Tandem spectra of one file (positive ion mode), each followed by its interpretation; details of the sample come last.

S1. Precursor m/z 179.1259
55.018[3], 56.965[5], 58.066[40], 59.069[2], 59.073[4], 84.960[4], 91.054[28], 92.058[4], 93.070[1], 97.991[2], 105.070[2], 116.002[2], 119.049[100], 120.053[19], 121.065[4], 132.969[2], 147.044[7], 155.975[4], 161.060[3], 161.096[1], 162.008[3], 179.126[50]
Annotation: Composition C11H16NO+; not identified further. The selected precursor is its M+1 isotope peak. It comes off at 1.1 min.

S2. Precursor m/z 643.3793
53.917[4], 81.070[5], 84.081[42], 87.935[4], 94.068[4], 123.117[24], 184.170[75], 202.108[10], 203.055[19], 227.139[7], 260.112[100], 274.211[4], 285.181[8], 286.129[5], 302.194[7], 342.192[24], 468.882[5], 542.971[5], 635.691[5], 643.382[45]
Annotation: Low-mass fragments fit 123.117 C9H15+, 84.081 C5H10N+, 81.070 C6H9+. Tentative formulas, best first: C32H55N2O11+ (score 0.12, explains 75%). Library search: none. It comes off at 1.9 min.

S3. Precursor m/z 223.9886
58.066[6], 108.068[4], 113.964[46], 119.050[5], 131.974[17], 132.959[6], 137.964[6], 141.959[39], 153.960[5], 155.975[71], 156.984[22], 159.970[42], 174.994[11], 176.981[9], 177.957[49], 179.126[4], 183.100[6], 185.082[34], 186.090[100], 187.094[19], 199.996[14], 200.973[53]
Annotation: Likely inorganic or metal-containing ion. It comes off at 1.0 min.

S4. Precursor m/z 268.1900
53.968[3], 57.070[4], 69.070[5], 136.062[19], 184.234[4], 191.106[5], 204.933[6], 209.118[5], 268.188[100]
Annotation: Low-mass fragments fit 136.062 C5H6N5+, 69.070 C5H9+, 57.070 C4H9+. Formula: undetermined. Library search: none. It comes off at 1.7 min.

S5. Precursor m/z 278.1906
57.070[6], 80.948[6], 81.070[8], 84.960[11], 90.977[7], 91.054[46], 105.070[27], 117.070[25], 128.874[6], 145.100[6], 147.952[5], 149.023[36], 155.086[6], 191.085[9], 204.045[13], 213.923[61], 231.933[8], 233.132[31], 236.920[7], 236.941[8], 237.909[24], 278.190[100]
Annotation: Composition C20H24N+; not identified further. It comes off at 0.7 min.

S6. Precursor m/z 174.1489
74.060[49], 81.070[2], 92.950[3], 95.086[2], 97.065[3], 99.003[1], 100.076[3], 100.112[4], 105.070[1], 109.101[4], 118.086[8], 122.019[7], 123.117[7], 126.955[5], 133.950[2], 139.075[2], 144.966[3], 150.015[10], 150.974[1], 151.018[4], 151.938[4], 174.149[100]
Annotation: Tentatively CC1(C)CC(O)CC(C)(C)N1O or a related isomer (C9H19NO2, [M+H]+). It comes off at 0.7 min.
Annotated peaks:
- 74.060 C3H8NO+
- 97.065 C6H9O+ loss of C3H11NO
- 100.076 C5H10NO+ loss of C4H10O
- 100.112 C6H14N+ loss of C3H6O2
- 109.101 C8H13+ loss of CH7NO2
- 118.086 C5H12NO2+ loss of C4H8
- 174.149 precursor
Possible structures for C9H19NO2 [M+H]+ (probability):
- 0.37 CC1(C)CC(O)CC(C)(C)N1O
- 0.63 other

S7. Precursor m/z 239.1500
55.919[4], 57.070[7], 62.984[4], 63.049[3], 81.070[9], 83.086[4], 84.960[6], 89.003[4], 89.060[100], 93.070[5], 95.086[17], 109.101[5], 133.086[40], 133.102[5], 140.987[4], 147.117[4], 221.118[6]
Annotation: Likely pentaethylene glycol, OCCOCCOCCOCCOCCO (C10H22O6, [M+H]+). It comes off at 1.0 min.
Annotated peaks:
- 57.070 C4H9+
- 81.070 C6H9+
- 83.086 C6H11+
- 89.060 C4H9O2+ (piece *CCOCCO)
- 93.070 C7H9+
- 95.086 C7H11+
- 109.101 C8H13+
- 133.086 C6H13O3+ (piece *CCOCCOCCO)
Possible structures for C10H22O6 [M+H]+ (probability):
- 0.86 pentaethylene glycol, OCCOCCOCCOCCOCCO
- 0.14 other

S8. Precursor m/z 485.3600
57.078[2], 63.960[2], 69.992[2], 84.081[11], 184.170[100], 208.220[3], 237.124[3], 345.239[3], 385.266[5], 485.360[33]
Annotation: Ion formula probably C26H49N2O6+. It comes off at 0.7 min.
Annotated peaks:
- 84.081 C5H10N+
- 184.170 C11H22NO+
- 485.360 precursor
Possible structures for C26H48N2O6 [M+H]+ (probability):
- 0.16 CC1(C)CC(O)CC(C)(C)N1CCOC(=O)CCC(=O)OCCN1C(C)(C)CC(O)CC1(C)C (in silico)
- 0.84 other

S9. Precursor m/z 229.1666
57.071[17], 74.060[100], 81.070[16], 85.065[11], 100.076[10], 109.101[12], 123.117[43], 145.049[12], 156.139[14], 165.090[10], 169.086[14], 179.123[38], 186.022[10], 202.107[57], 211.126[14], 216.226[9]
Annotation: Low-mass fragments fit 156.139 C9H18NO+, 123.117 C9H15+, 109.101 C8H13+, 100.076 C5H10NO+, 81.070 C6H9+, 74.060 C3H8NO+, 57.071 C4H9+. Formula: undetermined. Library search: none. It comes off at 1.9 min.

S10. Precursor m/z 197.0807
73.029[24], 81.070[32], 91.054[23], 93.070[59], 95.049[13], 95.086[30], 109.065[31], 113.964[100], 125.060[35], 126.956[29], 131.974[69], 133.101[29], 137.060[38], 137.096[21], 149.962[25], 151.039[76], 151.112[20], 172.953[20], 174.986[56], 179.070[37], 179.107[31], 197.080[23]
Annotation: Mass differences fit H2O to 179.070, C2H6O to 151.039, C2H4O2 to 137.060. Low-mass fragments fit 109.065 C7H9O+, 95.086 C7H11+, 95.049 C6H7O+, 93.070 C7H9+, 91.054 C7H7+, 81.070 C6H9+, 73.029 C3H5O2+. Formula: undetermined. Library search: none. It comes off at 0.6 min.

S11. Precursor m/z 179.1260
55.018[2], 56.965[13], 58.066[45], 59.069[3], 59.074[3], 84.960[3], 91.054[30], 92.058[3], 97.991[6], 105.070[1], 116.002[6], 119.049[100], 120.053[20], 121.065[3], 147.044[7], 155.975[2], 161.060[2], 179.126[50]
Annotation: Composition C11H16NO+; not identified further. The selected precursor is its M+1 isotope peak. It comes off at 1.8 min.

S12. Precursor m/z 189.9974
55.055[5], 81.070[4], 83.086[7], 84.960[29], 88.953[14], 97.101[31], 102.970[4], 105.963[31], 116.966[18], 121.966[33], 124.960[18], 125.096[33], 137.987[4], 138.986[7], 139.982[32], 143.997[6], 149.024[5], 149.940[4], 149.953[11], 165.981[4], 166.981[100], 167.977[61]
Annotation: Likely inorganic or metal-containing ion. It comes off at 1.1 min.

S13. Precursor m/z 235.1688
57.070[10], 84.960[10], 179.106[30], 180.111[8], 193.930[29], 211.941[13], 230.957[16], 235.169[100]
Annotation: [M+H]+ of C15H22O2; best candidate, uncertain: 3,5-Ditert-butyl-4-hydroxybenzaldehyde, CC(C)(C)c1cc(C=O)cc(C(C)(C)C)c1O. It comes off at 1.6 min.

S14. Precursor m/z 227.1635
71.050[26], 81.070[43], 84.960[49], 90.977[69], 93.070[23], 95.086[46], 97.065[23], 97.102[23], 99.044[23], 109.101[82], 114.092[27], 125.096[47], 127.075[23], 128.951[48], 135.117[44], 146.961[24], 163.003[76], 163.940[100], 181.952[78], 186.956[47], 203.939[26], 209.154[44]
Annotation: C13H23O3+; most likely C13H22O3 as [M+H]+. No structure assigned. This scan alone may not settle the call. It comes off at 1.1 min.
Annotated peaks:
- 71.050 C4H7O+
- 81.070 C6H9+
- 93.070 C7H9+
- 95.086 C7H11+
- 97.065 C6H9O+
- 97.102 C7H13+
- 99.044 C5H7O2+
- 109.101 C8H13+
- 125.096 C8H13O+
- 127.075 C7H11O2+
- 135.117 C10H15+ loss of C3H8O3
- 209.154 C13H21O2+ loss of H2O

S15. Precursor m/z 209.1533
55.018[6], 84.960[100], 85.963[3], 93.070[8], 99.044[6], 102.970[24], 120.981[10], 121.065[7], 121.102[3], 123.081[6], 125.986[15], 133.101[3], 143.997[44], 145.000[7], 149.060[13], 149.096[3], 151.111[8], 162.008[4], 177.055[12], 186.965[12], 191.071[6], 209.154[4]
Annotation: Ion formula probably C13H21O2+. This scan alone may not settle the call. Some main peaks are unassigned, so the spectrum may be mixed. It comes off at 1.1 min.

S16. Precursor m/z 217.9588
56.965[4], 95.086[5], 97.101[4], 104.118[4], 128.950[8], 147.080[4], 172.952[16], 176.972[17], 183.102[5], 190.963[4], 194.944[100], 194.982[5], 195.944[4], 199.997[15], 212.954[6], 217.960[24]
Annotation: Likely inorganic or metal-containing ion. It comes off at 0.9 min.

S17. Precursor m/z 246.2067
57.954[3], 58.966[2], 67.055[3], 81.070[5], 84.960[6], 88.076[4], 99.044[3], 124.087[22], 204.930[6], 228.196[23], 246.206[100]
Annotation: Ion formula probably C13H28NO3+. It comes off at 1.4 min.

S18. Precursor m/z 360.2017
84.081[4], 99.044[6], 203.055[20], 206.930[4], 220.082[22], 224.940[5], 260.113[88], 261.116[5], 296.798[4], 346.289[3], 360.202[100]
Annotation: C17H30NO7+; most likely C17H29NO7 as [M+H]+. No structure assigned. This scan alone may not settle the call. It comes off at 0.9 min.
Annotated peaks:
- 84.081 C5H10N+
- 99.044 C5H7O2+
- 203.055 C8H11O6+
- 220.082 C8H14NO6+
- 260.113 C11H18NO6+
- 360.202 precursor

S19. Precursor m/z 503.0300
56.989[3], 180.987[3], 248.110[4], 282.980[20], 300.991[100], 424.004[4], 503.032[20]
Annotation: [M+Na]+ of C18H16N4O8S2; best candidate, uncertain: lissamine fast red (acid form), CC(=O)Nc1ccc(N=Nc2c(N)ccc3cc(S(=O)(=O)O)cc(O)c23)c(S(=O)(=O)O)c1. It comes off at 1.0 min.
Annotated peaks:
- 424.004 C17H11N3NaO5S2+ loss of CH5NO3
- 503.032 precursor
Possible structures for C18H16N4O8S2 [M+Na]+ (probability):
- 0.65 lissamine fast red (acid form), CC(=O)Nc1ccc(N=Nc2c(N)ccc3cc(S(=O)(=O)O)cc(O)c23)c(S(=O)(=O)O)c1
- 0.35 other

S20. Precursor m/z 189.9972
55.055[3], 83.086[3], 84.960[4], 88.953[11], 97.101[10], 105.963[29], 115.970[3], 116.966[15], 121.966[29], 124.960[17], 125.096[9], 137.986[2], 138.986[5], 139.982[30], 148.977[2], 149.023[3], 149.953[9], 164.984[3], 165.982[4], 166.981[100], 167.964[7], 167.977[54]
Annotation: Likely inorganic or metal-containing ion. It comes off at 1.7 min.

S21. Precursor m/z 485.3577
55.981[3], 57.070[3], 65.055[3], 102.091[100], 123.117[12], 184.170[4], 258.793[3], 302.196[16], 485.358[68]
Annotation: Likely CC1(C)CC(OC(=O)CCC(=O)OC2CC(C)(C)N(CCO)C(C)(C)C2)CC(C)(C)N1CCO (C26H48N2O6, [M+H]+). It comes off at 1.6 min.
Annotated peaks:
- 102.091 C5H12NO+
- 123.117 C9H15+
- 302.196 C15H28NO5+ (piece *OC(=O)CCC(=O)OC1CC(C)(C)N(CCO)C(C)(C)C1)
- 485.358 precursor
Possible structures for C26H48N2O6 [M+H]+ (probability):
- 0.71 CC1(C)CC(OC(=O)CCC(=O)OC2CC(C)(C)N(CCO)C(C)(C)C2)CC(C)(C)N1CCO
- 0.04 CCON1C(C)(C)CC(OC(=O)CCC(=O)OC2CC(C)(C)N(OCC)C(C)(C)C2)CC1(C)C
- 0.25 other

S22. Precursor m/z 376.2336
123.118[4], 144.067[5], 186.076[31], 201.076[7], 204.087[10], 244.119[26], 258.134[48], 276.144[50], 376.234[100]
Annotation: Tentative formulas, best first: C18H34NO7+ (score 0.88, explains 94%). Assuming C18H34NO7+: main product ions: 276.144 C12H22NO6+, 258.134 C12H20NO5+, 244.119 C11H18NO5+, 204.087 C8H14NO5+, 201.076 C9H13O5+, 186.076 C8H12NO4+, 123.118 C9H15+. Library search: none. It comes off at 1.3 min.

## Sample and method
MS platform: Q Exactive
Run type: blank
Method: C18 positive ESI, Q Exactive
Dataset: Amerindians UrbanizationGradient
Accession: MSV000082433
